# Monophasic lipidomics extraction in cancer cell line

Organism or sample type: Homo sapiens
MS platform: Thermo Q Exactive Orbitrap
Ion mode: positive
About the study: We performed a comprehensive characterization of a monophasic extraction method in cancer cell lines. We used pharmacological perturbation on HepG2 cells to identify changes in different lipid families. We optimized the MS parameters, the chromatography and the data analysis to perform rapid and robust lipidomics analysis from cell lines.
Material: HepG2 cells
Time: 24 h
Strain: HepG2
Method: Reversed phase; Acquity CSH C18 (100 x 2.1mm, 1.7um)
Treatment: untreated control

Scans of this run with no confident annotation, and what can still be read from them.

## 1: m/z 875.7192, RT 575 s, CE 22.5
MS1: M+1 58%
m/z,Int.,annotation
184.0734,999,C5H15NO4P+
788.6183,165,C44H87NO8P+ loss of C5H13N
-> Likely formula C49H96NO8P ([M+NH4]+, ion C49H100N2O8P+). Likely class: Glycerophospholipids. (p = 0.81)

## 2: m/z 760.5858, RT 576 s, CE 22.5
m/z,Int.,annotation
184.0733,999,C5H15NO4P+
185.0768,95,
-> Likely the lipid PC 34:1 (C42H82NO8P, [M+H]+). (p = 0.89) The spectrum may be mixed.

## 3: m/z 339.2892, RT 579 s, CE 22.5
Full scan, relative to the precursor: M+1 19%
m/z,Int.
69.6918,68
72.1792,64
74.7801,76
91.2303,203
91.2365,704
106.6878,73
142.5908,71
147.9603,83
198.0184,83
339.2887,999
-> The ion is C21H39O3+. A better scan would help confirm this.

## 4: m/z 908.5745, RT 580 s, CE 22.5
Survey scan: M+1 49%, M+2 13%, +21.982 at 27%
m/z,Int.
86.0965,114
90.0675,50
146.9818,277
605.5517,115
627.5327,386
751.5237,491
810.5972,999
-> Mass differences fit H3PO4 to 810.5972. Low-mass fragments fit 86.0965 C5H12N+.

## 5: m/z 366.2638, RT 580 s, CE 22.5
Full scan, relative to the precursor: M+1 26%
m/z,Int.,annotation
88.1121,999,C5H14N+
-> The ion is C21H36NO4+. A better scan would help confirm this. (p = 0.90)

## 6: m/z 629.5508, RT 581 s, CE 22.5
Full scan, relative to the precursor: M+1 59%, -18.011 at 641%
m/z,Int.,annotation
67.0544,120,C5H7+
71.0856,94,C5H11+
81.0702,111,C6H9+
85.1013,163,C6H13+
94.1075,87,
95.0854,133,C7H11+
97.1013,104,C7H13+
109.1012,178,C8H13+
341.3043,999,C21H41O3+
629.5474,769,C41H73O4+ (precursor)
-> Ion formula probably C41H73O4+.

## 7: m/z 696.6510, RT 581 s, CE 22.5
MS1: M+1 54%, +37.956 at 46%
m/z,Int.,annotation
311.2944,999,C20H39O2+
696.6503,751,C43H86NO5+ (precursor)
-> Ion formula probably C43H86NO5+. (p = 0.72).
Structure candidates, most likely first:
2-hydroxyethyl-methyl-bis(2-octadecanoyloxyethyl)azanium, CCCCCCCCCCCCCCCCCC(=O)OCC[N+](C)(CCO)CCOC(=O)CCCCCCCCCCCCCCCCC as [M]+, p=0.25
CCCCCCCCCCCCCCCCCC(=O)OCCN(CCCO)CCOC(=O)CCCCCCCCCCCCCCCCC as [M+H]+, p=0.05
CCCCCCCCCCCCCCCCCC(=O)OCC[N+](C)(C)CC(O)COC(=O)CCCCCCCCCCCCCCCCC as [M]+, p=0.04
not listed, p=0.66

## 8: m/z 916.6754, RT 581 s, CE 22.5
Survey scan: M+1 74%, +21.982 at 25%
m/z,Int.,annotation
91.2318,158,
91.2383,78,
184.0733,999,C5H15NO4P+
916.6837,43,C54H95NO8P+ (precursor)
-> Ion formula probably C54H95NO8P+. A better scan would help confirm this. (p = 0.70)

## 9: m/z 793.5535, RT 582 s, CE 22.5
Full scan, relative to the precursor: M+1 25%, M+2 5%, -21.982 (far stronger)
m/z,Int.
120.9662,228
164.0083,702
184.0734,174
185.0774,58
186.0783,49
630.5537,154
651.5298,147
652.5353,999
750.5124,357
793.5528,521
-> Ion formula probably C43H80NNaO8P+. Likely class: Glycerophospholipids. The selected precursor is its M+1 isotope peak. (p = 0.80)

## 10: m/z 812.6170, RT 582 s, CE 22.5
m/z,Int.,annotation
184.0734,999,C5H15NO4P+
185.0768,103,
-> Ion formula probably C46H87NO8P+. (p = 0.68) The spectrum may be mixed.

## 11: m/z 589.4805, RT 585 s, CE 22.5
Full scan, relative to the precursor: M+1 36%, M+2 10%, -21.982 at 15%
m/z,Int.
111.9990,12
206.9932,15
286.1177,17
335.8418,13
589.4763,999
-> The ion is C35H66NaO5+. Another ion of the same compound would help confirm this.

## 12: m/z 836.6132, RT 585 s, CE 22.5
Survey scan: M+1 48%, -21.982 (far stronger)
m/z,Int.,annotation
86.0967,351,C5H12N+
92.9575,42,
146.9819,815,C2H5NaO4P+
184.0737,154,
604.5941,45,
631.5648,235,
653.5478,891,
756.9996,47,
777.5422,770,C43H79NaO8P+ loss of C3H9N
836.6128,999,C46H88NNaO8P+ (precursor)
-> Likely the lipid PC 38:2 (C46H88NO8P, [M+Na]+). Another ion of the same compound would help confirm this. (p = 0.82)

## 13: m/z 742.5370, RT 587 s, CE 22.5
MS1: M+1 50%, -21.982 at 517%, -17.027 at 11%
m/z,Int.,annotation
120.9663,234,
164.0083,999,C2H8NNaO4P+
529.3464,44,
579.5336,240,
601.5182,423,C37H70NaO4+
699.4901,250,C37H73NaO8P+ loss of C2H5N
715.4691,43,
742.5349,412,C39H78NNaO8P+ (precursor)
-> Tentatively the lipid PE 34:0 (C39H78NO8P, [M+Na]+). (p = 0.58)

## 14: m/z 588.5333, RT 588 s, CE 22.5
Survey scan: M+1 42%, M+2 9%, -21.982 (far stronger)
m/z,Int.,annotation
88.0149,6,
88.1121,8,C5H14N+
126.9204,5,
558.6331,5,
588.5324,999,C36H71NNaO3+ (precursor)
-> Tentatively the lipid Cer 36:1;O2 (C36H71NO3, [M+Na]+). Another ion of the same compound would help confirm this. (p = 0.67)

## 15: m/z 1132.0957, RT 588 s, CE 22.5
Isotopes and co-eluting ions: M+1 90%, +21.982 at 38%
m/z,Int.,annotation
236.2379,240,C16H30N+
252.2686,57,C17H34N+
264.2686,999,C18H34N+
282.2794,71,C18H36NO+
530.5286,208,
548.5410,713,
-> Ion formula probably C72H143N2O6+. (p = 0.90)

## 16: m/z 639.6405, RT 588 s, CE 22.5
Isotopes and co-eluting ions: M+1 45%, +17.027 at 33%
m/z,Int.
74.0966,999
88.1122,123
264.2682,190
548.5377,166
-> Tentative formulas, best first: C40H83N2O3+ 0.60. Assuming C40H83N2O3+: fragments: 264.2682 C18H34N+, 88.1122 C5H14N+, 74.0966 C4H12N+.

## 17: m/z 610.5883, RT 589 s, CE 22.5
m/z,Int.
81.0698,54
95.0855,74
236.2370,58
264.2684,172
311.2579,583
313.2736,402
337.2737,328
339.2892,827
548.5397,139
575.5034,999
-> Low-mass fragments fit 95.0855 C7H11+, 81.0698 C6H9+. The spectrum may be mixed.

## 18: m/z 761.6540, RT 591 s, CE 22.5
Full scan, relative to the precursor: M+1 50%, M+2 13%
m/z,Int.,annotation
184.0734,999,C5H15NO4P+
-> Likely formula C43H89N2O6P ([M+H]+, ion C43H90N2O6P+). (p = 0.88)

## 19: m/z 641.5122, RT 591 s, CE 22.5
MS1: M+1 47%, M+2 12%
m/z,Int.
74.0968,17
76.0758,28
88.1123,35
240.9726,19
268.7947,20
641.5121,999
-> The ion is C39H70NaO5+. Another ion of the same compound would help confirm this.

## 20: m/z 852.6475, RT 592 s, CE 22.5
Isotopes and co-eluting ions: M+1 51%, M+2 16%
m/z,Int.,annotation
184.0733,999,C5H15NO4P+
852.6385,77,C49H91NO8P+ (precursor)
-> Likely formula C49H90NO8P ([M+H]+, ion C49H91NO8P+). (p = 0.82)

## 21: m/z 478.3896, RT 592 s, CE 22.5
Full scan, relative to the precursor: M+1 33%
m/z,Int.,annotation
88.1121,999,C5H14N+
91.2350,49,
-> The ion is C29H52NO4+. (p = 0.97)

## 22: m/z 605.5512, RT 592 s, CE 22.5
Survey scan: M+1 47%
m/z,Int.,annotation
57.0701,107,C4H9+
71.0858,101,C5H11+
81.0697,67,C6H9+
85.1016,73,C6H13+
95.0853,67,C7H11+
97.1012,100,C7H13+
140.9033,60,
361.0233,61,
595.8839,65,
605.5506,999,C39H73O4+ (precursor)
-> Ion formula probably C39H73O4+. (p = 0.77)

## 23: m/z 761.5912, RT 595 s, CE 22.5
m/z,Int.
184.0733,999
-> Likely the lipid PC 34:1 (C42H82NO8P, [M+H]+). The selected precursor is its M+1 isotope peak. (p = 0.90) The spectrum may be mixed.

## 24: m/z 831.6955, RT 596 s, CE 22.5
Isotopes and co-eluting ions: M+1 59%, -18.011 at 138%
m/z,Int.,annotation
91.2356,137,
184.0734,999,C5H15NO4P+
-> Likely formula C47H95N2O7P ([M+H]+, ion C47H96N2O7P+). (p = 0.78)

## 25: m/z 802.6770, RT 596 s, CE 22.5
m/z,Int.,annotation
184.0733,999,C5H15NO4P+
185.0770,52,
-> Ion formula probably C45H93N3O6P+. Another ion of the same compound would help confirm this. (p = 0.79) The spectrum may be mixed.

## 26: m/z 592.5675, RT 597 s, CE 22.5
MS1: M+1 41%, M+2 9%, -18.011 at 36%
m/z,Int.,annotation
250.2530,92,C17H32N+
262.2527,999,C18H32N+
280.2635,120,C18H34NO+
556.5441,43,C38H70NO+ loss of 2 H2O
574.5559,185,C38H72NO2+ loss of H2O
-> Tentatively the lipid Cer 38:2;O2 (C38H73NO3, [M+H]+). (p = 0.58)

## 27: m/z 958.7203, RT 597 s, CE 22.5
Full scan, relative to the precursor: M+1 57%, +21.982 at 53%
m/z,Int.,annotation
195.7853,56,
250.2529,344,C17H32N+
264.2677,965,C18H34N+
268.7572,56,
470.0688,50,
524.4609,64,
598.5912,235,C41H76NO+
616.6035,999,C41H78NO2+
751.3458,64,
940.7012,193,
-> Tentatively the lipid Hex2Cer 41:2;O2 (C53H99NO13, [M+H]+). (p = 0.51)

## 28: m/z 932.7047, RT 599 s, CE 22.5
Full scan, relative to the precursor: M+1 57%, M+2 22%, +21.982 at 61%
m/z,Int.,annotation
111.1204,68,
181.1825,58,
231.8091,69,
236.2373,97,C16H30N+
250.2525,899,C17H32N+
264.2684,701,C18H34N+
265.1645,64,C12H25O6+
572.5737,369,C39H74NO+
590.5887,999,C39H76NO2+
914.6824,244,
-> Tentatively the lipid Hex2Cer 39:1;O2 (C51H97NO13, [M+H]+). (p = 0.56)

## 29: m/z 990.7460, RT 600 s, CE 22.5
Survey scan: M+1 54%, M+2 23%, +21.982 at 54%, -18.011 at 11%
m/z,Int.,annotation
264.2686,479,C18H34N+
282.2792,103,C18H36NO+
300.2908,113,C18H38NO2+
372.2880,57,C24H38NO2+
630.6174,367,C42H80NO2+
648.6295,999,C42H82NO3+
666.6369,464,C42H84NO4+
698.7516,61,C49H96N+
702.0654,58,
871.0206,54,
-> Tentatively the lipid Hex2Cer 42:0;O4 (C54H105NO15, [M+H-H2O]+). (p = 0.63)

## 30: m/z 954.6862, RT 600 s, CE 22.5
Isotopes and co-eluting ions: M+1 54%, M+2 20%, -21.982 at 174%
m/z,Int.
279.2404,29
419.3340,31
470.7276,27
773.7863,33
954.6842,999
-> The ion is C51H97NNaO13+. Another ion of the same compound would help confirm this.
